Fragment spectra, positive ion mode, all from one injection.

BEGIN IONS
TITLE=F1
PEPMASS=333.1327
106.0420 12
137.0602 32 C8H9O2+ (loss of C10H12O4)
138.0636 16
149.0606 100 C9H9O2+ (loss of C9H12O4)
150.0626 13
167.0708 96 C9H11O3+ (loss of C9H10O3)
168.0722 16
202.0561 10
236.1097 11
240.0732 10
283.0888 13
300.0837 10
303.1226 20 C17H19O5+ (loss of CH2O)
315.1269 17
END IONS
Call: Best ion formula, uncertain: C18H21O6+. This scan alone may not settle the call. tR 142 s.

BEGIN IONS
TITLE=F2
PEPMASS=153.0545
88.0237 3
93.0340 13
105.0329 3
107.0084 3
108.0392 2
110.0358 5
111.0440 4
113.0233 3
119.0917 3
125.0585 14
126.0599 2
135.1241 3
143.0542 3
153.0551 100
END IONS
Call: Ion C8H9O3+, likely [M+H]+ of C8H8O3; structure open. tR 147 s.

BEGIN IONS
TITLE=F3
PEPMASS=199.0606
95.0514 16
123.0432 14 C7H7O2+ (loss of C2H4O3)
140.0456 100
141.0503 7
152.0378 7
153.0972 7
155.0704 94 C8H11O3+ (loss of CO2)
156.0734 11
158.0466 5
167.0308 7
173.0823 9
181.0871 10
187.0793 6
199.0610 80 C9H11O5+ precursor
END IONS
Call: Tentatively Syringic acid, COc1cc(C(=O)O)cc(OC)c1O (C9H10O5, [M+H]+). Class: Benzene and substituted derivatives. This scan alone may not settle the call. tR 146 s.
Structure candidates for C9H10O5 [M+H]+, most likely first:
- 0.54 Syringic acid, COc1cc(C(=O)O)cc(OC)c1O
- 0.21 3-Hydroxy-4,5-dimethoxybenzoic acid, COc1cc(C(=O)O)cc(O)c1OC
- 0.25 something else

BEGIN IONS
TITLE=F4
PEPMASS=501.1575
181.0485 10
194.9098 11
243.0521 10 C10H11O7+
259.0627 11 C14H11O5+
261.1061 21
263.0492 13
269.0746 10
273.0911 11
283.1487 14
311.0799 11
358.0842 11
423.1830 12
499.2798 12
501.1546 100 C20H30NaO13+ precursor
END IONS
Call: Best ion formula, uncertain: C20H30NaO13+. Another ion of the same compound would help confirm this. tR 141 s.

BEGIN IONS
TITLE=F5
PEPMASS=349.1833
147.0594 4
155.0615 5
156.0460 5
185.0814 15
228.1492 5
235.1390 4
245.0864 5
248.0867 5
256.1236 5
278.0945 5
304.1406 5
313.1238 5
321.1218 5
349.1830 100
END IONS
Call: Best ion formula, uncertain: C14H30NaO8+. Another ion of the same compound would help confirm this. tR 148 s.

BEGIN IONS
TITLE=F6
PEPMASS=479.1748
115.0401 29 C5H7O3+
133.0524 25
167.0670 31
185.0821 42 C9H13O4+
194.0564 35
209.0793 100 C11H13O4+
221.0805 20 C12H13O4+
227.0925 27 C11H15O5+
235.0947 20 C13H15O4+
251.1253 37
273.0220 16 C10H9O9+
281.1010 35 C14H17O6+ (loss of C6H14O7)
299.1157 24 C14H19O7+ (loss of C6H12O6)
317.1256 15 C14H21O8+ (loss of C6H10O5)
END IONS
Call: Tentatively Kelampayoside A, COc1cc(OC2OC(COC3OCC(O)(CO)C3O)C(O)C(O)C2O)cc(OC)c1OC or a related isomer (C20H30O13, [M+H]+). tR 144 s.
Structure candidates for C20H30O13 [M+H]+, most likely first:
- 0.13 Kelampayoside A, COc1cc(OC2OC(COC3OCC(O)(CO)C3O)C(O)C(O)C2O)cc(OC)c1OC
- 0.11 COc1cc(OC2OC(COC3OCC(O)C(O)C3O)C(O)C(O)C2O)cc(OC)c1OC
- 0.76 something else

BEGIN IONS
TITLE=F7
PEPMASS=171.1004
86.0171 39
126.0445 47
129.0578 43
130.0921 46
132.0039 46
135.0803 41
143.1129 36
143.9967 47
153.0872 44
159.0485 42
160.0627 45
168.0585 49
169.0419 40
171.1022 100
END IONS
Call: Best ion formula, uncertain: C9H15O3+. This scan alone may not settle the call. Much of the strong signal is not assigned to this ion. tR 143 s.

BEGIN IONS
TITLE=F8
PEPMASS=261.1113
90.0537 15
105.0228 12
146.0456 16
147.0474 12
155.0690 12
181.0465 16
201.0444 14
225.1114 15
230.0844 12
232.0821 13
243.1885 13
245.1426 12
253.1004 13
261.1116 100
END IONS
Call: Best ion formula, uncertain: C13H18NaO4+. Another ion of the same compound would help confirm this. Much of the strong signal is not assigned to this ion. tR 147 s.

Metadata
Organism or sample type: Homo sapiens
MS platform: maXis (Bruker Daltonics maXis series)
Preparation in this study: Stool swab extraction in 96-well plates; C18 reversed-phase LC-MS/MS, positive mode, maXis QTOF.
This injection: material: human stool
Project: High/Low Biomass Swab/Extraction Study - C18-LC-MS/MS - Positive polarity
